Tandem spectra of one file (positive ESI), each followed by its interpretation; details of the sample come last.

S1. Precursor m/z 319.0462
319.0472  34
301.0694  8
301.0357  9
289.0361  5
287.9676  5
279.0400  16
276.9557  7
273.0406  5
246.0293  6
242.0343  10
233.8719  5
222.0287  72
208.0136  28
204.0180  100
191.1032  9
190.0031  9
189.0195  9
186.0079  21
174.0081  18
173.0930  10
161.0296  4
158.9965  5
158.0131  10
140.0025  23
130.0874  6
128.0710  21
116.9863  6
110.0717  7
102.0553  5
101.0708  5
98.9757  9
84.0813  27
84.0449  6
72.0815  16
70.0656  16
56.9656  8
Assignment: Fragments with one fitting formula: 128.0710 C6H10NO2+, 84.0813 C5H10N+, 70.0656 C4H8N+. Often a marker: 84.0813 (lysine or pipecolate immonium), 70.0656 (proline immonium); isomers are possible. Retention 0.3 min.

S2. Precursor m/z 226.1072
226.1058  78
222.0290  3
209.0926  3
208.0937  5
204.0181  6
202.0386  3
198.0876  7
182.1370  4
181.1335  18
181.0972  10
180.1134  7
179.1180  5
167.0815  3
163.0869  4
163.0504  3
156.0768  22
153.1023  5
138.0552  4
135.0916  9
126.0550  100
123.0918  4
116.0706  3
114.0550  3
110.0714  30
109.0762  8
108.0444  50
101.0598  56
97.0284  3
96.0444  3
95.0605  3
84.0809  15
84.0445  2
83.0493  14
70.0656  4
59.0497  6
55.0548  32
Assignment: Fragments with one fitting formula: 126.0550 C6H8NO2+, 108.0444 C6H6NO+, 101.0598 C5H9O2+. Tentative formulas, best first: C11H16NO4+, score 0.90. If right, neutral C11H15NO4, [M+H]+. Retention 0.3 min.

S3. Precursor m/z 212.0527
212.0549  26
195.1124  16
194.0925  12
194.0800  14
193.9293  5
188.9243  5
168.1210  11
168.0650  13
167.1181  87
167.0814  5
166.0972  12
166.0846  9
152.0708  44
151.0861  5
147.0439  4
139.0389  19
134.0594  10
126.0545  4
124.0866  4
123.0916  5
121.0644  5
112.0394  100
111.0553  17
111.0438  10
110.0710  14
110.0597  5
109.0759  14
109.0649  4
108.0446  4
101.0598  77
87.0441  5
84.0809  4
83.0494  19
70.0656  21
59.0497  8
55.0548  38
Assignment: Tentatively N-acetyl-dl-glutamic acid, CC(=O)NC(CCC(=O)O)C(=O)O or a related isomer (C7H11NO5, [M+Na]+). Likely class: Carboxylic acids and derivatives. This ion alone may not settle the call. Retention 0.4 min.

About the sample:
Sample origin: Rattus norvegicus
MS platform: Q Exactive
Preparation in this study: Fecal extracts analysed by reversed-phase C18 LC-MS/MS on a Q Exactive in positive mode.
Run details: treatment: control diet; setting: chronic disruption of rhythms; material: feces
Study: ONR Primary - Rat - fecal
Tags: ONR, Stool, metabolomics, sleep, GNPS
